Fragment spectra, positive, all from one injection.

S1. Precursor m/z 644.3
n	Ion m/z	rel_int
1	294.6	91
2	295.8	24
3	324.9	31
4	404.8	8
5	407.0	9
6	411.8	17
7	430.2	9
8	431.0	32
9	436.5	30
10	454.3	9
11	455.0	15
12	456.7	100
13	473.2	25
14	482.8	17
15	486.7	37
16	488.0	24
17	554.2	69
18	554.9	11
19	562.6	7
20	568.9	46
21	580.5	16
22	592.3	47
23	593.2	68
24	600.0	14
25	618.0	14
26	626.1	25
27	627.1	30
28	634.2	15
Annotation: Likely multiply charged ion. This ion alone may not settle the call. Estimated probability 0.90. Eluted at 20.8 min. Energy setting: 35.

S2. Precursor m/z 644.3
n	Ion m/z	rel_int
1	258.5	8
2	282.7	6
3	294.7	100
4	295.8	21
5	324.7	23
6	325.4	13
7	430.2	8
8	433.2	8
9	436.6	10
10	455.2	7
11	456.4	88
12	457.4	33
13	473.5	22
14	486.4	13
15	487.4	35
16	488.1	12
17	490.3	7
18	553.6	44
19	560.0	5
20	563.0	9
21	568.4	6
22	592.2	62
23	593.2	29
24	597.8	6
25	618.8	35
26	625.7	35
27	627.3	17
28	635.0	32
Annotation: Likely multiply charged ion. This ion alone may not settle the call. Estimated probability 0.90. Eluted at 20.8 min. Energy setting: 35.

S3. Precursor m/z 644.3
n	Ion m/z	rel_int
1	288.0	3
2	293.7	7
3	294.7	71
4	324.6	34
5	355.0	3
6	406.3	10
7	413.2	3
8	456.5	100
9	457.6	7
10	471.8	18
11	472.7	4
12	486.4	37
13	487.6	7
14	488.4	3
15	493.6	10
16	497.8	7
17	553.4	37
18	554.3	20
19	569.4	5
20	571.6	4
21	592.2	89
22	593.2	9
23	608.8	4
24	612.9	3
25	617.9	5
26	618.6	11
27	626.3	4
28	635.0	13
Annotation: Likely multiply charged ion. This ion alone may not settle the call. Estimated probability 0.90. Eluted at 20.9 min. Energy setting: 35.

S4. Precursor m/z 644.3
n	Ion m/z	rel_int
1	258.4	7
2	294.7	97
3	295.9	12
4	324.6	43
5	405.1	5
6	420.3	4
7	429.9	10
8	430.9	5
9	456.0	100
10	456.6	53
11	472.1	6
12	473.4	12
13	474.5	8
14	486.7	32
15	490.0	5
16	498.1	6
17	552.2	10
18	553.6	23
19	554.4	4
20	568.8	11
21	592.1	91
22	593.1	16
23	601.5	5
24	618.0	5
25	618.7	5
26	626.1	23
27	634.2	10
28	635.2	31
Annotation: Likely multiply charged ion. This ion alone may not settle the call. Estimated probability 0.90. Eluted at 20.9 min. Energy setting: 35.

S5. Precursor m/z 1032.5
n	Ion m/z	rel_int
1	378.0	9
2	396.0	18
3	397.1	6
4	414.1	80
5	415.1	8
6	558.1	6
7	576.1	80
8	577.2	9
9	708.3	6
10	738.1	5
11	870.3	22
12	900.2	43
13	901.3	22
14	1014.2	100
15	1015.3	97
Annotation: Best ion formula, uncertain: C50H82NO21+. This spectrum alone may not be enough to confirm it. Eluted at 24.8 min. Energy setting: 35.

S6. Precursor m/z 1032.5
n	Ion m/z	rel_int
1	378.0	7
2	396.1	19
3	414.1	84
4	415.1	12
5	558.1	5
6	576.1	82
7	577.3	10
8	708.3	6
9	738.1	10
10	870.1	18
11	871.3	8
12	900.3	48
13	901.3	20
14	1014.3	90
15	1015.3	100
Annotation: Best ion formula, uncertain: C50H82NO21+. This spectrum alone may not be enough to confirm it. Eluted at 24.9 min. Energy setting: 35.

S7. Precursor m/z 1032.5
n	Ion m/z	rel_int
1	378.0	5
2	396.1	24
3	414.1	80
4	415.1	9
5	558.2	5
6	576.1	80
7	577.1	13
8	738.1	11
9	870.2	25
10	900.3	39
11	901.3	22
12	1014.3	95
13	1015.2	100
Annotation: Best ion formula, uncertain: C50H82NO21+. This spectrum alone may not be enough to confirm it. Eluted at 24.9 min. Energy setting: 35.

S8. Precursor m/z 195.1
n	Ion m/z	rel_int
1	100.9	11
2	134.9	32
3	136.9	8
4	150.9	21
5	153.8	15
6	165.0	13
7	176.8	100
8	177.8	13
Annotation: Best ion formula, uncertain: C8H11N4O2+. This spectrum alone may not be enough to confirm it. Eluted at 27.8 min. Energy setting: 35.

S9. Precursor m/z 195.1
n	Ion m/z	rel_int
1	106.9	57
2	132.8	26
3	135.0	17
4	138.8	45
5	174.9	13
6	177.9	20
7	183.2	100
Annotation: Best ion formula, uncertain: C8H11N4O2+. This spectrum alone may not be enough to confirm it. Eluted at 28.9 min. Energy setting: 35.

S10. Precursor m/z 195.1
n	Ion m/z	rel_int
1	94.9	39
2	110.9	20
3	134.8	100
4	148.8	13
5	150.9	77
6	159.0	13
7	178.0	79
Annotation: Best ion formula, uncertain: C8H11N4O2+. This spectrum alone may not be enough to confirm it. Eluted at 29.7 min. Energy setting: 35.

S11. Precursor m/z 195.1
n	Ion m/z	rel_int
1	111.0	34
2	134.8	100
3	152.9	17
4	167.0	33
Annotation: Best ion formula, uncertain: C8H11N4O2+. This spectrum alone may not be enough to confirm it. Eluted at 30.2 min. Energy setting: 35.

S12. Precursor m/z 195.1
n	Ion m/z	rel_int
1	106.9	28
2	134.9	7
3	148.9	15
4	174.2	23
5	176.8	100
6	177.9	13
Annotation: Best ion formula, uncertain: C8H11N4O2+. This spectrum alone may not be enough to confirm it. Eluted at 30.7 min. Energy setting: 35.

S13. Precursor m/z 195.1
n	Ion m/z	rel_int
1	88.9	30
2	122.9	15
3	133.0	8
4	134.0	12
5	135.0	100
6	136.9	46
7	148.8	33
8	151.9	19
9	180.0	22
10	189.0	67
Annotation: Best ion formula, uncertain: C8H11N4O2+. This spectrum alone may not be enough to confirm it. Eluted at 35.2 min. Energy setting: 35.

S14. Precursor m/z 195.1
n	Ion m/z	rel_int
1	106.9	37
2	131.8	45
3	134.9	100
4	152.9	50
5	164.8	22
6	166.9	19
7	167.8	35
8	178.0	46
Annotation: Best ion formula, uncertain: C8H11N4O2+. This spectrum alone may not be enough to confirm it. Eluted at 35.8 min. Energy setting: 35.

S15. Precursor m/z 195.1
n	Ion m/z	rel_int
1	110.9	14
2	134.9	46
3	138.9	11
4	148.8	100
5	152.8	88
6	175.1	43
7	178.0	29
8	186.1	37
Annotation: Best ion formula, uncertain: C8H11N4O2+. This spectrum alone may not be enough to confirm it. Eluted at 37.8 min. Energy setting: 35.

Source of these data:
Species named by the depositors: Solanum lycopersicum
Instrument: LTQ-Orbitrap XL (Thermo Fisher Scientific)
Sample: tissue: fruit; ecotype: Micro-Tom; cultivar: Micro-Tom; organism: Solanum lycopersicum; dev stage: stage 4 fruit
Title: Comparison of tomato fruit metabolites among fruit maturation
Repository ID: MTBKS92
